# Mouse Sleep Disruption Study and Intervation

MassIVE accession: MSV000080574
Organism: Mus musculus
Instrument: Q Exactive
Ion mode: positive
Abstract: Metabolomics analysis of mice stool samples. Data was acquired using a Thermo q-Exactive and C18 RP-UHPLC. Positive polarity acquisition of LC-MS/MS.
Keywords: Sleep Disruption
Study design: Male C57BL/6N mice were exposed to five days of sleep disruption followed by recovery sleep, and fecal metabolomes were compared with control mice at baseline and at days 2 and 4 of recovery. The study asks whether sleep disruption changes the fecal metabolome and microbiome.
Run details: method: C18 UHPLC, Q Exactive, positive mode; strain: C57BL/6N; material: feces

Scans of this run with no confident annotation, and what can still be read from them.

{"id": "F1", "precursorMz": 494.3092, "charge": "1+", "rtSeconds": 213, "peak_list": [[67.0545,29,"C5H7+"],[81.0699,29,"C6H9+"],[109.1011,35,"C8H13+"],[182.0809,28,"C9H12NO3+"],[245.1534,71,"C16H21O2+"],[258.1844,54,"C17H24NO+"],[277.2157,32,"C18H29O2+"],[287.1637,100,"C18H23O3+"],[304.1899,81,"C18H26NO3+"],[312.1944,31,"C17H28O5+•"]]}
Assignment: Ion C27H44NO7+, likely [M+H]+ of C27H43NO7; structure open. Estimated probability 0.87.

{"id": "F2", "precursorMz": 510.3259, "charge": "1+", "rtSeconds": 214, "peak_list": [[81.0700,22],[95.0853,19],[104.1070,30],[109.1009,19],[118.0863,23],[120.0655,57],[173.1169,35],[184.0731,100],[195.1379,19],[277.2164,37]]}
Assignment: Ranked ion formulas (unconfirmed): C28H48NO5S+ (100% of fragment height). Low-mass fragments fit 120.0655 C4H10NO3+, 118.0863 C5H12NO2+, 109.1009 C8H13+, 104.1070 C5H14NO+, 95.0853 C7H11+, 81.0700 C6H9+. Commonly read as 104.1070 (choline), though other structures fit.

{"id": "F3", "precursorMz": 432.2400, "charge": "1+", "rtSeconds": 214, "peak_list": [[99.0803,17,"C6H11O+"],[118.0861,100,"C5H12NO2+"],[119.0902,18],[139.1115,23,"C9H15O+"],[146.0269,43,"C5H8NO2S+"],[151.1115,19,"C10H15O+"],[242.1207,24,"C12H20NO2S+"],[293.2102,71,"C18H29O3+"],[300.1252,39,"C14H22NO4S+"],[414.2302,30,"C21H36NO5S+"]]}
Assignment: Ion formula probably C21H38NO6S+. This scan alone may not settle the call. Estimated probability 0.71.

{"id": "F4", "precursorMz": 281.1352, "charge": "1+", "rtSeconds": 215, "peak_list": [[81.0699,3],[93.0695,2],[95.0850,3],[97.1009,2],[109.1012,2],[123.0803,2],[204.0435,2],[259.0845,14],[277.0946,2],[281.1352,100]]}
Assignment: Low-mass fragments fit 109.1012 C8H13+, 97.1009 C7H13+, 95.0850 C7H11+, 93.0695 C7H9+, 81.0699 C6H9+.

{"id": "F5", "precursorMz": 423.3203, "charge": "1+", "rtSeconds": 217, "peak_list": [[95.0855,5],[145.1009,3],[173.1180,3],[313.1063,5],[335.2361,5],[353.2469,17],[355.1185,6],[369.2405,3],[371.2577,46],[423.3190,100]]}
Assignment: Ion formula probably C24H43N2O4+. Another ion of the same compound would help confirm this.

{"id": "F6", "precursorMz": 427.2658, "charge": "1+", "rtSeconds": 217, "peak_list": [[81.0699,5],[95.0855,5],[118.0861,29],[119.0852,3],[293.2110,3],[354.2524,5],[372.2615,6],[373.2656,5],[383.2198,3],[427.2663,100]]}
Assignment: Ion formula probably C21H40NaO7+. Another ion of the same compound would help confirm this.

{"id": "F7", "precursorMz": 609.3276, "charge": "1+", "rtSeconds": 218, "peak_list": [[124.0756,10,"C7H10NO+"],[164.0703,4],[180.1017,100,"C10H14NO2+"],[181.1053,14],[182.0806,5,"C9H12NO3+"],[303.1693,38,"C17H23N2O3+"],[304.1725,9],[484.2430,4,"C26H34N3O6+"]]}
Assignment: Ion C33H45N4O7+, likely [M+H]+ of C33H44N4O7; structure open. Likely class: Tetrapyrroles and derivatives. Estimated probability 0.87.
Possible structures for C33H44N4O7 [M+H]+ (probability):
- CCC1=C(C)C(Cc2[nH]c(Cc3[nH]c(CC4NC(=O)C(C)=C4CCO)c(C)c3CCC(=O)O)c(CCC(=O)O)c2C)NC1=O, p=0.30
- CC=C1C(=O)NC(Cc2[nH]c(Cc3[nH]c(=CC4NC(=O)C(C)C4CC)c(=CO)c3CCC(=O)O)c(CCC(=O)O)c2C)C1C, p=0.04
- CCC1C(=O)NC(Cc2[nH]c(Cc3[nH]c(C=C4NC(=O)C(C)C4CC)c(C)c3CCC(=O)O)c(CCC(=O)O)c2C)C1=CO, p=0.04
- other, p=0.62

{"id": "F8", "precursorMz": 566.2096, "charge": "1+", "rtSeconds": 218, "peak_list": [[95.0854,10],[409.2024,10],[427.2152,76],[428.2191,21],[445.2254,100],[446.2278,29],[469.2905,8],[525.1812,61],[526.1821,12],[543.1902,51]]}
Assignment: Low-mass fragments fit 95.0854 C7H11+.

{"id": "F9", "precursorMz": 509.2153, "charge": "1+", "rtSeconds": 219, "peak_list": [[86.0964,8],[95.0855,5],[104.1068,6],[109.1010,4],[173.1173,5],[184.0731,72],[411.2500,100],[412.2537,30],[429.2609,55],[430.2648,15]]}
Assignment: Precursor loses SO3 to 429.2609. Low-mass fragments fit 104.1068 C5H14NO+, 95.0855 C7H11+, 86.0964 C5H12N+.

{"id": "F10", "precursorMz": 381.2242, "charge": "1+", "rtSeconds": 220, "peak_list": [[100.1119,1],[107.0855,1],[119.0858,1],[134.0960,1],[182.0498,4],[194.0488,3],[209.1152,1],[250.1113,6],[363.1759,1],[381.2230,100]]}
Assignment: Ion formula probably C19H34NaO6+. Another ion of the same compound would help confirm this.

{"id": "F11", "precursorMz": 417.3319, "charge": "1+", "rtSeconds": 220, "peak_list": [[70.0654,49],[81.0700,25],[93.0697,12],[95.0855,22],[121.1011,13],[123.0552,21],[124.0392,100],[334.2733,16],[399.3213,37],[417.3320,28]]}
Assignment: Precursor loses H2O to 399.3213. Low-mass fragments fit 95.0855 C7H11+, 93.0697 C7H9+, 81.0700 C6H9+, 70.0654 C4H8N+. Commonly read as 70.0654 (proline immonium), though other structures fit.

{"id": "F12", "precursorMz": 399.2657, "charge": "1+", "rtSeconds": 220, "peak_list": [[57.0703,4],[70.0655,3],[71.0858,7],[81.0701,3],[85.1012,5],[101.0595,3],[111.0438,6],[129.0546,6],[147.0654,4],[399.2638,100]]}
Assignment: Low-mass fragments fit 85.1012 C6H13+, 81.0701 C6H9+, 71.0858 C5H11+, 70.0655 C4H8N+, 57.0703 C4H9+. Commonly read as 70.0655 (proline immonium), though other structures fit.

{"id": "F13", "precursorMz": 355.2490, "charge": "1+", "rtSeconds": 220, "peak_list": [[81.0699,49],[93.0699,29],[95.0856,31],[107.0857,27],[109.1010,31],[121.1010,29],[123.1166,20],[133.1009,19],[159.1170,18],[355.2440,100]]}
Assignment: Low-mass fragments fit 133.1009 C10H13+, 123.1166 C9H15+, 109.1010 C8H13+, 107.0857 C8H11+, 95.0856 C7H11+, 93.0699 C7H9+, 81.0699 C6H9+.

{"id": "F14", "precursorMz": 235.1688, "charge": "1+", "rtSeconds": 221, "peak_list": [[79.0543,19,"C6H7+"],[81.0699,20,"C6H9+"],[93.0698,37,"C7H9+"],[95.0853,19,"C7H11+"],[107.0854,26,"C8H11+"],[121.1007,32],[179.1004,42],[193.0972,26],[202.1034,69],[235.1687,100,"C15H23O2+ (precursor)"]]}
Assignment: Composition C15H23O2+; not identified further. Estimated probability 0.99.

{"id": "F15", "precursorMz": 347.2422, "charge": "1+", "rtSeconds": 221, "peak_list": [[67.0545,14,"C5H7+"],[81.0699,23,"C6H9+"],[95.0854,21,"C7H11+"],[109.1011,17,"C8H13+"],[121.1010,20],[133.1010,15,"C10H13+"],[275.1998,75,"C18H27O2+"],[276.2033,18],[293.2102,100,"C18H29O3+"],[294.2134,24]]}
Assignment: Ion C18H35O6+, likely [M+H]+ of C18H34O6; structure open. Likely class: Fatty Acyls. Estimated probability 1.00.
Possible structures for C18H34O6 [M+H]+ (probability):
- Phloionic acid, O=C(O)CCCCCCCC(O)C(O)CCCCCCCC(=O)O, p=0.30
- other, p=0.70

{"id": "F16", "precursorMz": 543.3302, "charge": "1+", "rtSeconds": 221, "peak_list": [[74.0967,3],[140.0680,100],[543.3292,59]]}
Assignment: Composition C30H48NaO7+; not identified further. Another ion of the same compound would help confirm this. Much of the strong signal is not assigned to this ion.

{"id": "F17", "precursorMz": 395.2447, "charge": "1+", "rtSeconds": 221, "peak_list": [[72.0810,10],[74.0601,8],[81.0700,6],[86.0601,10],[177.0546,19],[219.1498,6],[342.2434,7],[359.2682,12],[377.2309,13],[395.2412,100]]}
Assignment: Precursor loses HCl to 359.2682. Low-mass fragments fit 86.0601 C4H8NO+, 81.0700 C6H9+, 74.0601 C3H8NO+, 72.0810 C4H10N+.

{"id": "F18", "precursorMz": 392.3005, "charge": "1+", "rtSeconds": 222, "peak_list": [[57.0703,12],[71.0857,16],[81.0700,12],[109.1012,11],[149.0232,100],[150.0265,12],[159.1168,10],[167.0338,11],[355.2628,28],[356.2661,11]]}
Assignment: Ion formula probably C20H42NO6+. Another ion of the same compound would help confirm this.

{"id": "F19", "precursorMz": 422.3108, "charge": "1+", "rtSeconds": 222, "peak_list": [[67.0545,42,"C5H7+"],[81.0700,63,"C6H9+"],[97.1011,36,"C7H13+"],[99.0803,43,"C6H11O+"],[123.1167,41,"C9H15+"],[125.0960,51,"C8H13O+"],[173.1172,53,"C9H17O3+"],[189.1119,55,"C9H17O4+"],[195.1377,56,"C12H19O2+"],[277.2155,100,"C18H29O2+"]]}
Assignment: Probably MG 18:1;O3, C21H40O7, as [M+NH4]+. Estimated probability 0.84.

{"id": "F20", "precursorMz": 589.3019, "charge": "1+", "rtSeconds": 223, "peak_list": [[333.1829,23],[346.1912,39,"C22H24N3O+"],[348.2066,41,"C22H26N3O+"],[392.1956,18,"C23H26N3O3+"],[406.2114,24,"C24H28N3O3+"],[421.2367,19],[464.2173,100,"C26H30N3O5+"],[465.2234,73,"C26H31N3O5+•"],[466.2305,23,"C26H32N3O5+"],[589.3010,33,"C33H41N4O6+ (precursor)"]]}
Assignment: Ion C33H41N4O6+, likely [M+H]+ of C33H40N4O6; structure open. Likely class: Tetrapyrroles and derivatives. Estimated probability 0.83.
Possible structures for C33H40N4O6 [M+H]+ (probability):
- CC=C1C(=CC2=NC(=Cc3[nH]c(CC4NC(=O)C(CC)=C4C)c(C)c3CCC(=O)O)C(CCC(=O)O)=C2C)NC(=O)C1C (in silico), p=0.10
- other, p=0.90

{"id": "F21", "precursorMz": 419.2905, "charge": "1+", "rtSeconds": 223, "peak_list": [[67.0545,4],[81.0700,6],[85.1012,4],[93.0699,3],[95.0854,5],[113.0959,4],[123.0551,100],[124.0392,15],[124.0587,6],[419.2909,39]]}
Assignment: Ion formula probably C27H40NaO2+. Another ion of the same compound would help confirm this. Much of the strong signal is not assigned to this ion.

{"id": "F22", "precursorMz": 408.3102, "charge": "1+", "rtSeconds": 224, "peak_list": [[95.0854,5,"C7H11+"],[107.0854,6,"C8H11+"],[145.1010,6,"C11H13+"],[159.1167,8,"C12H15+"],[213.1635,10,"C16H21+"],[337.2517,6,"C24H33O+"],[355.2629,100,"C24H35O2+"],[356.2663,30],[373.2734,27,"C24H37O3+"],[374.2766,8]]}
Assignment: [M+NH4]+ of C24H38O4; a weak lead is 7alpha-hydroxy-3-oxo-5beta-cholan-24-oate, CC(CCC(=O)O)C1CCC2C3C(O)CC4CC(=O)CCC4(C)C3CCC12C or something close to it. Likely class: Steroids and steroid derivatives. Estimated probability 0.69.
Possible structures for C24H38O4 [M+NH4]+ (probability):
- Apocholic acid, CC(CCC(=O)O)C1CCC2=C3CCC4CC(O)CCC4(C)C3CC(O)C21C, p=0.30
- 7alpha-hydroxy-3-oxo-5beta-cholan-24-oate, CC(CCC(=O)O)C1CCC2C3C(O)CC4CC(=O)CCC4(C)C3CCC12C, p=0.12
- other, p=0.58

{"id": "F23", "precursorMz": 378.3210, "charge": "1+", "rtSeconds": 225, "peak_list": [[67.0545,59,"C5H7+"],[72.0810,63],[81.0702,100,"C6H9+"],[93.0699,58,"C7H9+"],[95.0853,62,"C7H11+"],[107.0854,52,"C8H11+"],[109.1009,55,"C8H13+"],[135.1165,47,"C10H15+"],[279.2315,58,"C18H31O2+"],[359.2705,60]]}
Assignment: Ion formula probably C20H44NO5+. This scan alone may not settle the call. Estimated probability 0.76.

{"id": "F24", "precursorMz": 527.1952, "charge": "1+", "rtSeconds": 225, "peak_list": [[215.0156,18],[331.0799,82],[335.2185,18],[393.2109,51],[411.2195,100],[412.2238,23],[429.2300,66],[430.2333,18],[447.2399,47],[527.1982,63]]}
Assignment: Ranked ion formulas (unconfirmed): C26H31N4O6S+ (97% of fragment height). Precursor loses SO3 to 447.2399.

{"id": "F25", "precursorMz": 404.2986, "charge": "1+", "rtSeconds": 226, "peak_list": [[72.0810,11,"C4H10N+"],[81.0700,9,"C6H9+"],[86.0600,19,"C4H8NO+"],[95.0855,11,"C7H11+"],[104.0705,100,"C4H10NO2+"],[109.1013,8,"C8H13+"],[204.1595,8,"C10H22NO3+"],[351.2318,24],[369.2417,17],[404.3006,10,"C21H42NO6+ (precursor)"]]}
Assignment: Ion formula probably C21H42NO6+. This scan alone may not settle the call. Estimated probability 0.72.

{"id": "F26", "precursorMz": 389.2652, "charge": "1+", "rtSeconds": 227, "peak_list": [[81.0699,66,"C6H9+"],[95.0854,64,"C7H11+"],[109.1011,40,"C8H13+"],[121.1009,44],[135.1167,38,"C10H15+"],[159.1166,44,"C12H15+"],[335.2351,46,"C24H31O+"],[353.2483,100,"C24H33O2+"],[354.2496,45],[371.2584,77,"C24H35O3+"]]}
Assignment: Composition C24H37O4+; not identified further. Likely class: Steroids and steroid derivatives. Estimated probability 1.00.
Possible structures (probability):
- CC(CCC(=O)O)C1CCC2C3C(=O)C(O)C4CC(O)CCC4(C)C3CCC12C as [M+H-H2O]+, p=0.30
- 9(11),(5beta)-Cholenic acid-3alpha-ol-12-one, CC(CCC(=O)O)C1CCC2C3CCC4CC(O)CCC4(C)C3=CC(=O)C12C as [M+H]+, p=0.07
- 3beta-Hydroxy-11-oxo-5beta-chol-8-en-24-oic Acid, CC(CCC(=O)O)C1CCC2C3=C(C(=O)CC21C)C1(C)CCC(O)CC1CC3 as [M+H]+, p=0.05
- 3,6-Diketocholanic acid, CC(CCC(=O)O)C1CCC2C3CC(=O)C4CC(=O)CCC4(C)C3CCC12C as [M+H]+, p=0.04
- other, p=0.54

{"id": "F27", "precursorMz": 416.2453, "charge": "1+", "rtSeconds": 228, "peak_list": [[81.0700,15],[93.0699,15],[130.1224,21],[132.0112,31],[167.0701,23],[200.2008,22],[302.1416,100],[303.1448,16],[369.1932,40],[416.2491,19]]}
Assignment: Low-mass fragments fit 93.0699 C7H9+, 81.0700 C6H9+.

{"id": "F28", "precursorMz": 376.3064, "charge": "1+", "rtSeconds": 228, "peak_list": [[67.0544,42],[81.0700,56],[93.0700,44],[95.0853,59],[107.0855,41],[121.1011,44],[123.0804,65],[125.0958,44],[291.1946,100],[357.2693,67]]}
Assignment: Low-mass fragments fit 107.0855 C8H11+, 95.0853 C7H11+, 93.0700 C7H9+, 81.0700 C6H9+, 67.0544 C5H7+.

{"id": "F29", "precursorMz": 420.2745, "charge": "1+", "rtSeconds": 229, "peak_list": [[67.0546,7,"C5H7+"],[69.0702,5,"C5H9+"],[81.0699,12,"C6H9+"],[85.1012,6,"C6H13+"],[95.0855,11,"C7H11+"],[109.1011,6,"C8H13+"],[121.1011,5],[123.0551,100],[124.0392,85],[420.2749,35,"C24H38NO5+ (precursor)"]]}
Assignment: Composition C24H38NO5+; not identified further. Likely class: Steroids and steroid derivatives. This scan alone may not settle the call. Estimated probability 0.95.

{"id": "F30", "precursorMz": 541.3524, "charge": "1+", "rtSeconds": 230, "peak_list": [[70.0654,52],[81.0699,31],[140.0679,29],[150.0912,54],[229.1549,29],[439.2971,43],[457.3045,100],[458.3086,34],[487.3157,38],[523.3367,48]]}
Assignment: Low-mass fragments fit 81.0699 C6H9+, 70.0654 C4H8N+. Commonly read as 70.0654 (proline immonium), though other structures fit.
